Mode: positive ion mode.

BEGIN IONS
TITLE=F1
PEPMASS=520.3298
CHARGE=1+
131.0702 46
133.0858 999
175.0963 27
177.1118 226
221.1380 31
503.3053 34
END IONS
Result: Likely undecaethylene glycol, OCCOCCOCCOCCOCCOCCOCCOCCOCCOCCOCCO (C22H46O12, [M+NH4]+). Class: Organooxygen compounds. Elutes at 3.9 min.
Possible structures for C22H46O12 [M+NH4]+ (probability): undecaethylene glycol, OCCOCCOCCOCCOCCOCCOCCOCCOCCOCCOCCO: 0.87 | not listed: 0.13
Fragment ions: 131.0702 = C6H11O3+ | 133.0858 = C6H13O3+ (*CCOCCOCCO) | 177.1118 = C8H17O4+ (*CCOCCOCCOCCO)

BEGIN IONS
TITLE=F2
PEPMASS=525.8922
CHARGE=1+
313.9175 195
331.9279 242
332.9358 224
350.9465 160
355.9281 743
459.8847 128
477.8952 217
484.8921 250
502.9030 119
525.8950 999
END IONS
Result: Reads as inorganic or metal-containing ion. Elutes at 3.4 min.

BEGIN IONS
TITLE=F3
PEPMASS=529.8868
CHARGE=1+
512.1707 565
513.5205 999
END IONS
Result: Reads as inorganic or metal-containing ion. A better scan would help confirm this. Elutes at 3.5 min.

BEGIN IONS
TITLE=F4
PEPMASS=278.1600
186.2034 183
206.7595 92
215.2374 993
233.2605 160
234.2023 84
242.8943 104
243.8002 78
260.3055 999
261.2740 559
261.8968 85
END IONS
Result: Ion formula probably C12H24NO6+. This ion alone may not settle the call. Some main peaks are unassigned, so the spectrum may be mixed. Elutes at 3.5 min.

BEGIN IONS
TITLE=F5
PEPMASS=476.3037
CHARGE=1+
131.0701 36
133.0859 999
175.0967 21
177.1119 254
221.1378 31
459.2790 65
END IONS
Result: Likely decaethylene glycol, OCCOCCOCCOCCOCCOCCOCCOCCOCCOCCO (C20H42O11, [M+NH4]+). Class: Organooxygen compounds. Elutes at 3.9 min.
Possible structures for C20H42O11 [M+NH4]+ (probability): decaethylene glycol, OCCOCCOCCOCCOCCOCCOCCOCCOCCOCCO: 0.89 | not listed: 0.11
Fragment ions: 133.0859 = C6H13O3+ (*CCOCCOCCO) | 177.1119 = C8H17O4+ (*CCOCCOCCOCCO) | 459.2790 = C20H43O11+

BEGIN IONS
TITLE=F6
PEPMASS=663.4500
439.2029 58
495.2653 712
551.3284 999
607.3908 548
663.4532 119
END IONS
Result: Likely Tris(2,4-di-tert-butylphenyl)phosphate, CC(C)(C)c1ccc(OP(=O)(Oc2ccc(C(C)(C)C)cc2C(C)(C)C)Oc2ccc(C(C)(C)C)cc2C(C)(C)C)c(C(C)(C)C)c1 (C42H63O4P, [M+H]+). Class: Organic phosphoric acids and derivatives. Elutes at 3.6 min.
Possible structures for C42H63O4P [M+H]+ (probability): Tris(2,4-di-tert-butylphenyl)phosphate, CC(C)(C)c1ccc(OP(=O)(Oc2ccc(C(C)(C)C)cc2C(C)(C)C)Oc2ccc(C(C)(C)C)cc2C(C)(C)C)c(C(C)(C)C)c1: 0.80 | tris(3,5-ditert-butylphenyl) phosphate, CC(C)(C)c1cc(OP(=O)(Oc2cc(C(C)(C)C)cc(C(C)(C)C)c2)Oc2cc(C(C)(C)C)cc(C(C)(C)C)c2)cc(C(C)(C)C)c1: 0.04 | not listed: 0.16
Fragment ions: 439.2029 = C26H32O4P+ | 495.2653 = C30H40O4P+ | 551.3284 = C34H48O4P+ | 607.3908 = C38H56O4P+ | 663.4532 = C42H64O4P+ (precursor)

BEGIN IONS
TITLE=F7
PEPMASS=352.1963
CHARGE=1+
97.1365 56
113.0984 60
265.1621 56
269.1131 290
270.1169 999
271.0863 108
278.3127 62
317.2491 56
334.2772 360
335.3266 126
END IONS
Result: Ion formula probably C15H30NO8+. A better scan would help confirm this. Elutes at 3.3 min.
Fragment ions: 270.1169 = C9H20NO8+

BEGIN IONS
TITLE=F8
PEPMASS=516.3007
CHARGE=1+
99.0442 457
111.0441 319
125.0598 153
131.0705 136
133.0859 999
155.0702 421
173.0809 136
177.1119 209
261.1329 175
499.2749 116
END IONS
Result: C22H46NO12+; most likely C22H42O12 as [M+NH4]+. No structure assigned. Elutes at 3.2 min.
Possible structures for C22H42O12 [M+NH4]+ (probability): OCCOCCOCCOCCOC1COC2C(OCCOCCOCCOCCO)COC12: 0.11 | O=C(CCCCC(=O)OCCOCCOCCOCCO)OCCOCCOCCOCCO: 0.05 | not listed: 0.84
Fragment ions: 99.0442 = C5H7O2+ | 111.0441 = C6H7O2+ | 125.0598 = C7H9O2+ | 131.0705 = C6H11O3+ | 133.0859 = C6H13O3+ | 155.0702 = C8H11O3+ | 173.0809 = C8H13O4+ | 177.1119 = C8H17O4+ | 261.1329 = C12H21O6+ | 499.2749 = C22H43O12+

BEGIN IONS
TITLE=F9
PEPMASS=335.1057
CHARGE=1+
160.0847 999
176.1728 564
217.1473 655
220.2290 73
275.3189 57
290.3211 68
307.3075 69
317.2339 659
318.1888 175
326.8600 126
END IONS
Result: Likely Penicillin G, CC1(C)SC2C(NC(=O)Cc3ccccc3)C(=O)N2C1C(=O)O or a close isomer (C16H18N2O4S, [M+H]+). Class: Peptidomimetics. A better scan would help confirm this. Elutes at 3.1 min.
Possible structures for C16H18N2O4S [M+H]+ (probability): Penicillin G, CC1(C)SC2C(NC(=O)Cc3ccccc3)C(=O)N2C1C(=O)O: 0.84 | not listed: 0.16
Fragment ions: 217.1473 = C14H19NO+•

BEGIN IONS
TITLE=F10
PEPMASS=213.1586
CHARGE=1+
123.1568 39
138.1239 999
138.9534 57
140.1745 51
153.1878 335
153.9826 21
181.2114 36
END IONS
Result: C11H21N2O2+; most likely C11H20N2O2 as [M+H]+. No structure assigned. Some main peaks are unassigned, so the spectrum may be mixed. Elutes at 3.9 min.

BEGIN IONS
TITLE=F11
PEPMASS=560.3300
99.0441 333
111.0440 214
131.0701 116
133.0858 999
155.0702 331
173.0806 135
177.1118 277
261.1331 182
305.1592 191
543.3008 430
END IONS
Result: C24H50NO13+; most likely C24H46O13 as [M+NH4]+. No structure assigned. Elutes at 3.1 min.
Fragment ions: 99.0441 = C5H7O2+ | 111.0440 = C6H7O2+ | 131.0701 = C6H11O3+ | 133.0858 = C6H13O3+ | 155.0702 = C8H11O3+ | 173.0806 = C8H13O4+ | 177.1118 = C8H17O4+ | 261.1331 = C12H21O6+ | 305.1592 = C14H25O7+ | 543.3008 = C24H47O13+

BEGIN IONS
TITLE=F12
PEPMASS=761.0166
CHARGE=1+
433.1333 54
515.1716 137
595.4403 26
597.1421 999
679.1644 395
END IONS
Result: Probably not a sample metabolite as such: salt cluster ion, C18H27O18Na10+. A better scan would help confirm this. Elutes at 3.3 min.

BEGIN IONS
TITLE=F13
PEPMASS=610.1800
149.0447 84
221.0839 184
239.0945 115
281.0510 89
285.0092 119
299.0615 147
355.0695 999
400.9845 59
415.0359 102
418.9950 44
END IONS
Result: Reads as siloxane background ion. Elutes at 3.6 min.

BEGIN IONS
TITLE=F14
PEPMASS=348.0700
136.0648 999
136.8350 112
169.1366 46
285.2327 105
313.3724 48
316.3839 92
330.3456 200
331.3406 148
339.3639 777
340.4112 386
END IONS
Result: Ion formula probably C10H15N5O7P+. Elutes at 3.8 min.

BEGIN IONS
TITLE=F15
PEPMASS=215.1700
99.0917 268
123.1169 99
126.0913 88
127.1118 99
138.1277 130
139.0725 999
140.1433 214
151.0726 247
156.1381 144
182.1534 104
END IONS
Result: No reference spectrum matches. No confident formula. By mass alone: 140.1433 C9H18N+. Elutes at 3.9 min.

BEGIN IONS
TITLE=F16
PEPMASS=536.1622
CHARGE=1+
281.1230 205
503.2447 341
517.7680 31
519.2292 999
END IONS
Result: Reads as siloxane background ion. A better scan would help confirm this. Elutes at 3.6 min.

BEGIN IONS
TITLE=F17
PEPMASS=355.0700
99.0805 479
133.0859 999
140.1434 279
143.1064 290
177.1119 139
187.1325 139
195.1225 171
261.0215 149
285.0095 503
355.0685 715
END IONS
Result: Reads as siloxane background ion. A better scan would help confirm this. Elutes at 3.8 min.

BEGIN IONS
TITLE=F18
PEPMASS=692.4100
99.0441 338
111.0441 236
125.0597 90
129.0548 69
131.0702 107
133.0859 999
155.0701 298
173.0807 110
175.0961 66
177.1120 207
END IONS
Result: Ion formula probably C30H62NO16+. Elutes at 3.1 min.
Fragment ions: 99.0441 = C5H7O2+ | 111.0441 = C6H7O2+ | 125.0597 = C7H9O2+ | 129.0548 = C6H9O3+ | 131.0702 = C6H11O3+ | 133.0859 = C6H13O3+ | 155.0701 = C8H11O3+ | 173.0807 = C8H13O4+ | 175.0961 = C8H15O4+ | 177.1120 = C8H17O4+

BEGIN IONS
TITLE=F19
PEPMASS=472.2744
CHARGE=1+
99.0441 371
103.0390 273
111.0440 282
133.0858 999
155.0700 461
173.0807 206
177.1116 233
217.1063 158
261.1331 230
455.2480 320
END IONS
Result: C20H42NO11+; most likely C20H38O11 as [M+NH4]+. No structure assigned. Elutes at 3.3 min.
Fragment ions: 99.0441 = C5H7O2+ | 103.0390 = C4H7O3+ | 111.0440 = C6H7O2+ | 133.0858 = C6H13O3+ | 155.0700 = C8H11O3+ | 173.0807 = C8H13O4+ | 177.1116 = C8H17O4+ | 217.1063 = C10H17O5+ | 455.2480 = C20H39O11+

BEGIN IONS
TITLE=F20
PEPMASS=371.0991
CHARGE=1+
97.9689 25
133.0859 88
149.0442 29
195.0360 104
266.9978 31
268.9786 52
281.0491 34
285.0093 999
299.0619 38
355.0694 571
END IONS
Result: Reads as siloxane background ion. A better scan would help confirm this. Elutes at 3.7 min.

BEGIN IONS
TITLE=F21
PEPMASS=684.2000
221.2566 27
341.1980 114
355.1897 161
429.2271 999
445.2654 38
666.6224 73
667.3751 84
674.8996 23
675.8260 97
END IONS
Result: Reads as siloxane background ion. A better scan would help confirm this. Elutes at 3.8 min.

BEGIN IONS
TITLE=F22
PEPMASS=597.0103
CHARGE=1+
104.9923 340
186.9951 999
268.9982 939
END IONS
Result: Probably not a sample metabolite as such: salt cluster ion, C14H21O14Na8+. Elutes at 3.3 min.

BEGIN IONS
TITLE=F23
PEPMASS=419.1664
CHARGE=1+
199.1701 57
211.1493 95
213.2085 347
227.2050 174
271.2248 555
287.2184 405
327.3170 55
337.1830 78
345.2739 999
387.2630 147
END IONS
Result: Ion formula probably C20H28NaO8+. Some main peaks are unassigned, so the spectrum may be mixed. Elutes at 3.4 min.

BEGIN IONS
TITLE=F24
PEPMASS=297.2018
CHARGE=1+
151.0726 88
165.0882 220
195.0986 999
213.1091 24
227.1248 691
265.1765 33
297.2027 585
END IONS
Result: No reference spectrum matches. No confident formula. Elutes at 3.9 min.

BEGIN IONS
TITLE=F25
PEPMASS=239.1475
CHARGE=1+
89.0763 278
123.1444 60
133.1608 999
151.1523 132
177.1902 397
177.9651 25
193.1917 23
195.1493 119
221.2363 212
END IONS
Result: Ion formula probably C10H23O6+. A better scan would help confirm this. Some main peaks are unassigned, so the spectrum may be mixed. Elutes at 3.9 min.

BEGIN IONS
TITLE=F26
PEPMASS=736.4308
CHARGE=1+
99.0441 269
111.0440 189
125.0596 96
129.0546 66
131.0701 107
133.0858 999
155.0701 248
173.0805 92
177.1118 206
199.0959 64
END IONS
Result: Ion formula probably C32H66NO17+. Elutes at 3.2 min.
Fragment ions: 99.0441 = C5H7O2+ | 111.0440 = C6H7O2+ | 125.0596 = C7H9O2+ | 129.0546 = C6H9O3+ | 131.0701 = C6H11O3+ | 133.0858 = C6H13O3+ | 155.0701 = C8H11O3+ | 173.0805 = C8H13O4+ | 177.1118 = C8H17O4+ | 199.0959 = C10H15O4+

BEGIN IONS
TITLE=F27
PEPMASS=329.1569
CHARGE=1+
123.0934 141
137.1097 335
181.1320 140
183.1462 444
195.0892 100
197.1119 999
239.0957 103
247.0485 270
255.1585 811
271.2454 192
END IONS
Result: Ion formula probably C14H26NaO7+. A better scan would help confirm this. Some main peaks are unassigned, so the spectrum may be mixed. Elutes at 3.4 min.

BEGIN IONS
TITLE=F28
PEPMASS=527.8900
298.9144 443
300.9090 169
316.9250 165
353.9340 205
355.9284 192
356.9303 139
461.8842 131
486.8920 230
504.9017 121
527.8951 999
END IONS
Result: Reads as inorganic or metal-containing ion. Elutes at 3.5 min.

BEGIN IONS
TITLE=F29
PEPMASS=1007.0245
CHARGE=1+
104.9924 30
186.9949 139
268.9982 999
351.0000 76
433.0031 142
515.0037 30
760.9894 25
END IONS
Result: Probably not a sample metabolite as such: salt cluster ion, C24H36O24Na13+. Elutes at 3.4 min.

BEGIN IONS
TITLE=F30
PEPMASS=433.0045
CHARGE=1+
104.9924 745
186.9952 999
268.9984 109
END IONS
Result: Probably not a sample metabolite as such: salt cluster ion, C10H15O10Na6+. Elutes at 3.3 min.

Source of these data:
Source: Homo sapiens
MS platform: LTQ Orbitrap Velos
Material: primary human airway epithelial cells
Treatment: mock infection
Method: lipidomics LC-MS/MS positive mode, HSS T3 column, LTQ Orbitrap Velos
Time: 0 h
Study: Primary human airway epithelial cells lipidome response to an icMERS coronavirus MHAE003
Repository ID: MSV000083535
